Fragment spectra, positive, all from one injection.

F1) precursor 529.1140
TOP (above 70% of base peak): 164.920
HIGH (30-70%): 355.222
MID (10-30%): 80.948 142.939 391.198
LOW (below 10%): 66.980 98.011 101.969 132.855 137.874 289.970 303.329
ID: Reads as inorganic or metal-containing ion. Eluted at 13.2 min.

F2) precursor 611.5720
TOP (above 70% of base peak): 74.097 [C4H12N+]
HIGH (30-70%): 186.149 [C10H20NO2+]
MID (10-30%): 57.071 [C4H9+] 154.123 [C9H16NO+] 303.326
LOW (below 10%): 136.847 230.733 356.346 484.175
ID: Tentative composition C37H75N2O4+. Eluted at 12.9 min.

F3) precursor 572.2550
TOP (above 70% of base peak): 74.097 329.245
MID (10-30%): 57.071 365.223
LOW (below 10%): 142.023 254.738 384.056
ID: Low-mass fragments fit 74.097 C4H12N+. Ranked ion formulas (unconfirmed): C31H39N3NaO4S+ (83% of fragment height). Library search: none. Eluted at 13.7 min.

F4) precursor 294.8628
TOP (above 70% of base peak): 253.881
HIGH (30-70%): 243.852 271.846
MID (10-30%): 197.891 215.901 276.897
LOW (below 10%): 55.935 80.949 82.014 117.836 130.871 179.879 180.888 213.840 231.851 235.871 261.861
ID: Reads as inorganic or metal-containing ion. Eluted at 14.0 min.

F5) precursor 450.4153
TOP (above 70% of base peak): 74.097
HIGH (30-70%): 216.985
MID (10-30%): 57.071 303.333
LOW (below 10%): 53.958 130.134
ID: Low-mass fragments fit 130.134 C6H16N3+, 74.097 C4H12N+. Formula: undetermined. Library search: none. Eluted at 12.4 min.

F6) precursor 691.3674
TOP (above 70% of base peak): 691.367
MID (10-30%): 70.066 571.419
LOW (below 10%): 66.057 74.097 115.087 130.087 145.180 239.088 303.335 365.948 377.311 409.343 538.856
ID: Low-mass fragments fit 130.087 C6H12NO2+, 115.087 C5H11N2O+, 74.097 C4H12N+, 70.066 C4H8N+. Formula: undetermined. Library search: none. Eluted at 12.8 min.

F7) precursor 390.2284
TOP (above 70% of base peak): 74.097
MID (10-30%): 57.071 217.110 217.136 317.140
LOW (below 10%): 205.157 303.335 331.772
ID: Low-mass fragments fit 74.097 C4H12N+, 57.071 C4H9+. Ranked ion formulas (unconfirmed): C22H32NO5+ (66% of fragment height). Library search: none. Eluted at 12.7 min.

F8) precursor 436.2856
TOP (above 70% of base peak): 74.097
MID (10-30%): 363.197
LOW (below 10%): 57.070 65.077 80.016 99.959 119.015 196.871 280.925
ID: Low-mass fragments fit 74.097 C4H12N+, 57.070 C4H9+. Ranked ion formulas (unconfirmed): C28H38NO3+ (53% of fragment height). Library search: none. Eluted at 12.1 min.

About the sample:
Source given for the study: environmental samples
Mass spectrometer: Q Exactive HF
Preparation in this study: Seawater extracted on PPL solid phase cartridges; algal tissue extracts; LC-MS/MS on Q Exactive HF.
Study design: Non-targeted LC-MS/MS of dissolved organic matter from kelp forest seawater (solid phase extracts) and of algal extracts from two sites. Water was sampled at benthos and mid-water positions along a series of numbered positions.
Setting: kelp forest site 2
Extract: PPL solid phase extraction
Material: seawater dissolved organic matter
Water position: Mid_water
Data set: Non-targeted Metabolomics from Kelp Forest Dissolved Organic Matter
Tags: Dissolved Organic Matter, DOM, Metabolomics, Kelp, Algae
Repository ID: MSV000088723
